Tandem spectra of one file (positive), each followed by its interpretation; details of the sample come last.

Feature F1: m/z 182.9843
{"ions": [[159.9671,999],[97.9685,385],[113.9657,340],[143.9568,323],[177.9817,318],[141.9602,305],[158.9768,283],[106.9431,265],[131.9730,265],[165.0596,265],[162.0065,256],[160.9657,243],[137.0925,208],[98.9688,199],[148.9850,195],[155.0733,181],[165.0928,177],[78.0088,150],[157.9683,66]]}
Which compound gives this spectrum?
Likely inorganic or metal-containing ion. A better scan would help confirm this. tR 0.8 min.

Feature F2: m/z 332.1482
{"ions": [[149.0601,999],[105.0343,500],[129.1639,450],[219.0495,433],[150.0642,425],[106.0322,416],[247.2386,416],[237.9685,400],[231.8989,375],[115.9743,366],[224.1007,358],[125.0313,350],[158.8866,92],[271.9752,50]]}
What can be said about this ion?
Ion formula C18H22NO5+; adduct and structure open. A better scan would help confirm this. tR 0.9 min.

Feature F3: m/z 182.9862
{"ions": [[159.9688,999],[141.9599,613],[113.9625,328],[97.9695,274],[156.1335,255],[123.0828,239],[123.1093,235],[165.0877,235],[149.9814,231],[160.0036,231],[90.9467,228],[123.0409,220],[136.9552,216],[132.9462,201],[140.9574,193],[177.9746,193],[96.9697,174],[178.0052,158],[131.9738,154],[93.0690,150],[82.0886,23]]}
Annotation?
Likely inorganic or metal-containing ion. A better scan would help confirm this. tR 0.9 min.

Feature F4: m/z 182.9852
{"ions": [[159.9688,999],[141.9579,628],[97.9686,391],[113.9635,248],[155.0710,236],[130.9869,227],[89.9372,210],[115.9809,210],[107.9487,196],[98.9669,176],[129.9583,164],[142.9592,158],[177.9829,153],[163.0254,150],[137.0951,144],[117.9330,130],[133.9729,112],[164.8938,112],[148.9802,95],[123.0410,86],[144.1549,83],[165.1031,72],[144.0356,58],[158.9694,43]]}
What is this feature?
Likely inorganic or metal-containing ion. A better scan would help confirm this. tR 1.0 min.

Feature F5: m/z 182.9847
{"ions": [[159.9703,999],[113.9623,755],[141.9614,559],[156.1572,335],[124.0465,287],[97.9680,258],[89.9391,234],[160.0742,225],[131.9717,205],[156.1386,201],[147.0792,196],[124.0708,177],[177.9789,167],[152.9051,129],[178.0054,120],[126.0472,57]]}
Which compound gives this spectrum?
Likely inorganic or metal-containing ion. tR 1.1 min.

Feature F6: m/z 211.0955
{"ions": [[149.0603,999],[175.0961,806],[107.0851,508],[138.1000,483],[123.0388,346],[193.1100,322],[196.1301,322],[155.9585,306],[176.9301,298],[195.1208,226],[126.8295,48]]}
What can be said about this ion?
Ion formula probably C11H15O4+. A better scan would help confirm this. tR 1.1 min.

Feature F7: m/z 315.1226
{"ions": [[149.0585,999,"C9H9O2+ (piece *CCOC(=O)c1ccccc1)"],[105.0296,375],[97.1009,335,"C7H13+"],[150.1374,300],[296.9312,289],[152.1856,104]]}
What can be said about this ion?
[M+H]+ of C18H18O5, probably Diethylene glycol dibenzoate, O=C(OCCOCCOC(=O)c1ccccc1)c1ccccc1. tR 1.1 min.
Possible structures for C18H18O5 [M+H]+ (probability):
Diethylene glycol dibenzoate, O=C(OCCOCCOC(=O)c1ccccc1)c1ccccc1 0.71
not listed 0.29

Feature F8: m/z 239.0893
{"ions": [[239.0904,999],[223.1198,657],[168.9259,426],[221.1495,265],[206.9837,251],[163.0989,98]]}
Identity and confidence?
Ion formula probably C10H16NaO5+. This ion alone may not settle the call. Some main peaks are unassigned, so the spectrum may be mixed. tR 1.1 min.

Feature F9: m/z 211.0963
{"ions": [[149.0592,999,"C9H9O2+ (loss of C2H6O2)"],[146.0274,344],[169.0862,306,"C9H13O3+ (loss of C2H2O)"],[177.1126,301],[106.0774,290,"C8H10+•"],[150.0644,290],[195.1042,172],[153.0550,70,"C8H9O3+ (loss of C3H6O)"]]}
What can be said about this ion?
Ion formula probably C11H15O4+. tR 1.2 min.
Possible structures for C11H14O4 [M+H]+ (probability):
2-(2-Hydroxyethoxy)ethyl benzoate, O=C(OCCOCCO)c1ccccc1 0.16
not listed 0.84

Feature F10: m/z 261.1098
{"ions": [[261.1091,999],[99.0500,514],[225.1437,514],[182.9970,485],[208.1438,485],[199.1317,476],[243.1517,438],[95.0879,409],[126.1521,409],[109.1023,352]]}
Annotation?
Ion formula probably C13H18NaO4+. This ion alone may not settle the call. Some main peaks are unassigned, so the spectrum may be mixed. tR 1.3 min.

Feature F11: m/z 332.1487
{"ions": [[149.0598,999,"C9H9O2+"],[267.2066,291],[105.0337,208,"C7H5O+"],[181.0391,208],[245.0307,177],[290.1331,177],[231.1610,78],[149.0287,36]]}
Best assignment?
Ion formula probably C18H22NO5+. tR 1.3 min.
Possible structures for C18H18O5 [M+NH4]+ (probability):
Diethylene glycol dibenzoate, O=C(OCCOCCOC(=O)c1ccccc1)c1ccccc1 0.30
not listed 0.70

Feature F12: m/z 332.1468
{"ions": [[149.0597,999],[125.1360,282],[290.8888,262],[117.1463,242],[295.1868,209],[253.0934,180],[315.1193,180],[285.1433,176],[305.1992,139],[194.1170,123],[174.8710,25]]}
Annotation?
Ion formula probably C18H22NO5+. A better scan would help confirm this. tR 1.4 min.

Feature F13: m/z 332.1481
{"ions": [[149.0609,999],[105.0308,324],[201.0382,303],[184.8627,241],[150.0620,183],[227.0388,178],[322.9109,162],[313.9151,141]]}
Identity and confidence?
Ion formula probably C18H22NO5+. A better scan would help confirm this. Some main peaks are unassigned, so the spectrum may be mixed. tR 1.4 min.

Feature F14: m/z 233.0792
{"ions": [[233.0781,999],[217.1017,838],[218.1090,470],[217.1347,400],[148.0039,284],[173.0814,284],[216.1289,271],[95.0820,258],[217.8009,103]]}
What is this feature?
Ion formula probably C11H14NaO4+. This ion alone may not settle the call. Some main peaks are unassigned, so the spectrum may be mixed. tR 1.4 min.

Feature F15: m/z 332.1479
{"ions": [[149.0587,999,"C9H9O2+"],[150.0570,319],[250.9409,287],[198.0138,278],[105.0336,250,"C7H5O+"],[207.1038,217,"C15H13N+•"],[148.9995,180],[328.9579,162]]}
What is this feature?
Ion formula probably C18H22NO5+. tR 1.4 min.

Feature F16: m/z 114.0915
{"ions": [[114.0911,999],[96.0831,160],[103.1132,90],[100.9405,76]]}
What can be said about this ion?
Ion formula probably C6H12NO+. tR 1.5 min.

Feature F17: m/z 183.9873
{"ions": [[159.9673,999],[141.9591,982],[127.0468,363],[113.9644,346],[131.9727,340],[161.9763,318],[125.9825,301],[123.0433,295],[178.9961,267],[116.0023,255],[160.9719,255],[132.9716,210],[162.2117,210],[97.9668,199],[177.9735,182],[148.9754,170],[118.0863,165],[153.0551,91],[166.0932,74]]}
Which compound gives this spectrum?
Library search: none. No confident formula. tR 1.6 min.

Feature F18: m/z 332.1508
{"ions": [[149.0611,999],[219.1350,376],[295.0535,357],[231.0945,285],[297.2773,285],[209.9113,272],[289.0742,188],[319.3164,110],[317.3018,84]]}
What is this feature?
Ion formula probably C18H22NO5+. A better scan would help confirm this. Some main peaks are unassigned, so the spectrum may be mixed. tR 1.6 min.

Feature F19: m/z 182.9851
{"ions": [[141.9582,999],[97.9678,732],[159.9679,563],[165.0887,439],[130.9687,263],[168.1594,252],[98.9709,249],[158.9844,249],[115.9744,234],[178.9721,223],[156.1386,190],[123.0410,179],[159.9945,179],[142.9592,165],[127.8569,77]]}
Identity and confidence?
Likely inorganic or metal-containing ion. A better scan would help confirm this. tR 1.6 min.

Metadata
Organism listed for the study: Homo sapiens
Acquired on: maXis
Preparation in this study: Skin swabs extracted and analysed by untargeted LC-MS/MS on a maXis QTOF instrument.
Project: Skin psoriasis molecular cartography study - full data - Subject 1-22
Keywords: Skin, Psoriasis
Accession: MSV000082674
